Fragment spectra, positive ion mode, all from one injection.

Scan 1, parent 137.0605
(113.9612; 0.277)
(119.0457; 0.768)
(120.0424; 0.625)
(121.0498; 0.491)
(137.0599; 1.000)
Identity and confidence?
Best ion formula, uncertain: C8H9O2+. Much of the strong signal is not assigned to this ion. It comes off at 2.1 min.

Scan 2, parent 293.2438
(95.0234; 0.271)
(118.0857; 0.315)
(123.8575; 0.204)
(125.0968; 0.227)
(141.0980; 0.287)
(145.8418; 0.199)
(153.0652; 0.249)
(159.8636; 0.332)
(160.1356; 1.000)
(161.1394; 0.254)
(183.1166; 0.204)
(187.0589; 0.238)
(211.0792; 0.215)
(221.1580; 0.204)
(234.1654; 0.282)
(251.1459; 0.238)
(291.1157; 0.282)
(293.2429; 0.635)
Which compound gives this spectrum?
Composition C14H33N2O4+; not identified further. Much of the strong signal is not assigned to this ion. It comes off at 4.6 min.

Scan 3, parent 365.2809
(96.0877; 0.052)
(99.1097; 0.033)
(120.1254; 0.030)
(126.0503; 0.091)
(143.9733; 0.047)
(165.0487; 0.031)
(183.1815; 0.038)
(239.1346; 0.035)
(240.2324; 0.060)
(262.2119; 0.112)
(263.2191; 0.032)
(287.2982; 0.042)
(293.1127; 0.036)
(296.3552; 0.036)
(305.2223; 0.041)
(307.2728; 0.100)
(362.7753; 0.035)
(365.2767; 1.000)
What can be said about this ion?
Best ion formula, uncertain: C19H38N2NaO3+. A better scan would help confirm this. It comes off at 4.7 min.

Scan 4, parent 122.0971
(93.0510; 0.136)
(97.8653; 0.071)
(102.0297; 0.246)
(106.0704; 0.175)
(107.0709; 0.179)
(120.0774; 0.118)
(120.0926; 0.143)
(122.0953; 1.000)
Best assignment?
Best ion formula, uncertain: C8H12N+. It comes off at 4.8 min.

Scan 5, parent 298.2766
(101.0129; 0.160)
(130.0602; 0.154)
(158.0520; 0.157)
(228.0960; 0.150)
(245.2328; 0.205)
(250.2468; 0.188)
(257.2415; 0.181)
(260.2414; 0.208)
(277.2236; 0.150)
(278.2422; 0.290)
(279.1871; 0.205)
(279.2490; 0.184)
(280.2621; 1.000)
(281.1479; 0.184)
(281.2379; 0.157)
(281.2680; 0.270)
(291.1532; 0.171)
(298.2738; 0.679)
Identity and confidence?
Best ion formula, uncertain: C18H36NO2+. Much of the strong signal is not assigned to this ion. It comes off at 4.8 min.

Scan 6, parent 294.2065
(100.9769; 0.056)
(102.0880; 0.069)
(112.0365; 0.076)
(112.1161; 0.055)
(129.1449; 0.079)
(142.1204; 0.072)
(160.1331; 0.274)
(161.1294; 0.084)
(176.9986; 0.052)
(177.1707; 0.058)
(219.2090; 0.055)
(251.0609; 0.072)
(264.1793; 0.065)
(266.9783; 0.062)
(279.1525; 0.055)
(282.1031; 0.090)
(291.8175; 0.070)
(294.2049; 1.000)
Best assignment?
Best ion formula, uncertain: C17H28NO3+. It comes off at 5.8 min.

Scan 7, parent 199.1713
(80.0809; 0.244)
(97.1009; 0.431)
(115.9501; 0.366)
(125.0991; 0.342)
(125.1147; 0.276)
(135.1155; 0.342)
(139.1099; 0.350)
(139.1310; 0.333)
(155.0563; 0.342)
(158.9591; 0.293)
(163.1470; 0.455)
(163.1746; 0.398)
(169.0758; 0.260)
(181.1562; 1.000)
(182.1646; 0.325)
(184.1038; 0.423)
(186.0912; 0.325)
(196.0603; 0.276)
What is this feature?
Best ion formula, uncertain: C12H23O2+. A better scan would help confirm this. Much of the strong signal is not assigned to this ion. It comes off at 5.9 min.

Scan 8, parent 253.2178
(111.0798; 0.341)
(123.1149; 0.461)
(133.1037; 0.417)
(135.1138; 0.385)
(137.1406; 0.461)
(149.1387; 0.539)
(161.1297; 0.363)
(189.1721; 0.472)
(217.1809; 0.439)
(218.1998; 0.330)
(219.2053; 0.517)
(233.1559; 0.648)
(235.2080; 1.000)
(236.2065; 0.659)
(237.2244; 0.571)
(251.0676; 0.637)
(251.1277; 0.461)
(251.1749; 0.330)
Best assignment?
Best ion formula, uncertain: C16H29O2+. A better scan would help confirm this. Much of the strong signal is not assigned to this ion. It comes off at 6.0 min.

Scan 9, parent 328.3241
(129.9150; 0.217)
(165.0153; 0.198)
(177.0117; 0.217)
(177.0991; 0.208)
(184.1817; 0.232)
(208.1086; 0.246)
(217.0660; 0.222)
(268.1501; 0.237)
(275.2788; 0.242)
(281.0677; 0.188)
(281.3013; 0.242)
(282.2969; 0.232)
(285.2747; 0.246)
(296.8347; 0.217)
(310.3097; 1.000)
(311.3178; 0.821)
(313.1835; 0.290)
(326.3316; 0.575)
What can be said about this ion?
Best ion formula, uncertain: C20H42NO2+. Much of the strong signal is not assigned to this ion. It comes off at 6.1 min.

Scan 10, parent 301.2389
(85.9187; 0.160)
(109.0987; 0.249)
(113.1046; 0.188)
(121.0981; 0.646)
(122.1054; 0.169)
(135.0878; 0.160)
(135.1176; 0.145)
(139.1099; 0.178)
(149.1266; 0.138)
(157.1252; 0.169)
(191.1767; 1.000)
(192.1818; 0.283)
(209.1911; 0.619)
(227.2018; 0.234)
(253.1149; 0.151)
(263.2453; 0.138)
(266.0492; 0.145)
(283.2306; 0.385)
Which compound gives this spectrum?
Best ion formula, uncertain: C17H33O4+. A better scan would help confirm this. Much of the strong signal is not assigned to this ion. It comes off at 6.2 min.

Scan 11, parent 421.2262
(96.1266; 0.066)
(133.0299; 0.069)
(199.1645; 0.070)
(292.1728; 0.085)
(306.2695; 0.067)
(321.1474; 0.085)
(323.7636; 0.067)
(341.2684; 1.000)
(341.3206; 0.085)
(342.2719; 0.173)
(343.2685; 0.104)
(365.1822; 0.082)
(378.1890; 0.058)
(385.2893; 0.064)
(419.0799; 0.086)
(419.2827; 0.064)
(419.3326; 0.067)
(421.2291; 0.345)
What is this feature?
C18H38NaO7S+; most likely C18H38O7S as [M+Na]+. No structure assigned. A better scan would help confirm this. It comes off at 6.3 min.
Peaks: 133.0299: C8H5O2+; 341.2684: C18H38NaO4+ loss of SO3
Structure candidates for C18H38O7S [M+Na]+, most likely first: 2-[2-(2-dodecoxyethoxy)ethoxy]ethyl hydrogen sulfate, CCCCCCCCCCCCOCCOCCOCCOS(=O)(=O)O (0.33); not listed (0.67)

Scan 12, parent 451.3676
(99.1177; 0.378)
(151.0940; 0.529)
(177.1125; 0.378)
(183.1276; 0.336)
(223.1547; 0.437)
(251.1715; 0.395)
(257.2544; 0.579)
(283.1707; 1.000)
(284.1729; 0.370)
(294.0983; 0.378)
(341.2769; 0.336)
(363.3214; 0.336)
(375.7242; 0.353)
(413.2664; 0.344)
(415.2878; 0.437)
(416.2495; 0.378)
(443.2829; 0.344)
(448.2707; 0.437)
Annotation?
Best ion formula, uncertain: C24H51O7+. A better scan would help confirm this. Much of the strong signal is not assigned to this ion. It comes off at 6.8 min.

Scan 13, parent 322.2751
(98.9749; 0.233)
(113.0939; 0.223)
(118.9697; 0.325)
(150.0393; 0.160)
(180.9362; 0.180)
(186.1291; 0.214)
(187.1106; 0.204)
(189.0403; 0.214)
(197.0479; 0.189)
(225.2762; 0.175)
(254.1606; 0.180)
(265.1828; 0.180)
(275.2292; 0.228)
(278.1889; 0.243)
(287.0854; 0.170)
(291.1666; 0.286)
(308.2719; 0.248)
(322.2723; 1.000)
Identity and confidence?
Best ion formula, uncertain: C18H37NNaO2+. This ion alone may not settle the call. Much of the strong signal is not assigned to this ion. It comes off at 6.9 min.

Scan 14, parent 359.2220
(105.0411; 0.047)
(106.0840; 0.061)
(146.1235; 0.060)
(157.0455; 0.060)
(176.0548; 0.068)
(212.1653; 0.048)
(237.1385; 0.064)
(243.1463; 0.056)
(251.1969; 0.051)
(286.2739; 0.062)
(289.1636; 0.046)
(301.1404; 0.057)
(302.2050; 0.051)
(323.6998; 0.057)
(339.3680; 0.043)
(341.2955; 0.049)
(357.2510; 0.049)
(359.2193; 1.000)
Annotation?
Best ion formula, uncertain: C20H32NaO4+. This ion alone may not settle the call. It comes off at 7.1 min.

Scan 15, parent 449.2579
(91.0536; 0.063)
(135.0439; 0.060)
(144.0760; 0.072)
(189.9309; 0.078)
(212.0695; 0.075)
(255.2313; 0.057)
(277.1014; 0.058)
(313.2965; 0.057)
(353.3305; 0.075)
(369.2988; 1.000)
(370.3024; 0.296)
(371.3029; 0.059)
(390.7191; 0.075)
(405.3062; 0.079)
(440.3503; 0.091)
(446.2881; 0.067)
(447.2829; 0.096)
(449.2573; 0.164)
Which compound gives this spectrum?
[M+Na]+ of C20H42O7S; probably 2-[2-(2-tetradecoxyethoxy)ethoxy]ethyl hydrogen sulfate, CCCCCCCCCCCCCCOCCOCCOCCOS(=O)(=O)O or a near isomer. A better scan would help confirm this. It comes off at 7.2 min.
Peaks: 91.0536: C7H7+; 135.0439: C8H7O2+; 255.2313: C16H31O2+ loss of C4H11NaO5S; 369.2988: C20H42NaO4+ loss of SO3; 449.2573: C20H42NaO7S+ precursor
Structure candidates for C20H42O7S [M+Na]+, most likely first: 2-[2-(2-tetradecoxyethoxy)ethoxy]ethyl hydrogen sulfate, CCCCCCCCCCCCCCOCCOCCOCCOS(=O)(=O)O (0.73); not listed (0.27)

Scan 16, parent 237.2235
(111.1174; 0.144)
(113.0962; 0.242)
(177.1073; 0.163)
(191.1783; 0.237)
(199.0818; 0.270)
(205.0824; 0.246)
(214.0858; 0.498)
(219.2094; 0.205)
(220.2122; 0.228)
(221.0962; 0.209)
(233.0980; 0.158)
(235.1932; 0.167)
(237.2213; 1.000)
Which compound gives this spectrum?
Best ion formula, uncertain: C16H29O+. A better scan would help confirm this. Much of the strong signal is not assigned to this ion. It comes off at 7.3 min.

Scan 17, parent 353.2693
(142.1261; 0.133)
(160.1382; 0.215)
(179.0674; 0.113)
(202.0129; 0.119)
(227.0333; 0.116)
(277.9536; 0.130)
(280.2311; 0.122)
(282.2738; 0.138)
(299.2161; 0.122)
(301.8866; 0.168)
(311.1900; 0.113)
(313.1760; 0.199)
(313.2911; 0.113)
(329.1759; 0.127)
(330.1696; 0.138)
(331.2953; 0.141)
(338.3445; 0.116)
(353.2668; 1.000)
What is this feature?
Best ion formula, uncertain: C19H38NaO4+. This ion alone may not settle the call. Much of the strong signal is not assigned to this ion. It comes off at 7.4 min.

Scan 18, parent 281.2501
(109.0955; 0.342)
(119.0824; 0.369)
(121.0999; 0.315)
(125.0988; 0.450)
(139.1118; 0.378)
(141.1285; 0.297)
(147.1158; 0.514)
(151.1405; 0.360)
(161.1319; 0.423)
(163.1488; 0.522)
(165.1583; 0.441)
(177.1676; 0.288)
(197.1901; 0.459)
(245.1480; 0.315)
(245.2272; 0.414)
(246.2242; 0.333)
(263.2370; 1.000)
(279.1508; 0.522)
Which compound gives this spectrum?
Best ion formula, uncertain: C18H33O2+. It comes off at 7.7 min.

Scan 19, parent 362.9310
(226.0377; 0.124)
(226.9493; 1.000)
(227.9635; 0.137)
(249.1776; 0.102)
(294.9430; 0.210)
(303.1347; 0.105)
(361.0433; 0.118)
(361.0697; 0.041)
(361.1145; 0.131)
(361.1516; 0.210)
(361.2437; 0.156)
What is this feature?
Reads as inorganic or metal-containing ion. A better scan would help confirm this. It comes off at 9.8 min.

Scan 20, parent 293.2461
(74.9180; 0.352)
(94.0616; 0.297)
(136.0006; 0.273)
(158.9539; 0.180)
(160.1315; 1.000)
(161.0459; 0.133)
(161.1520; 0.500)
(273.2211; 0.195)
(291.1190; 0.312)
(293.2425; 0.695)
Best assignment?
Best ion formula, uncertain: C14H33N2O4+. A better scan would help confirm this. Much of the strong signal is not assigned to this ion. It comes off at 10.0 min.

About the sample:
Sample origin: Homo sapiens
Acquired on: maXis
Extract: ethanol-water (1:1)
Material: skin swab
Clinical group: healthy
Method: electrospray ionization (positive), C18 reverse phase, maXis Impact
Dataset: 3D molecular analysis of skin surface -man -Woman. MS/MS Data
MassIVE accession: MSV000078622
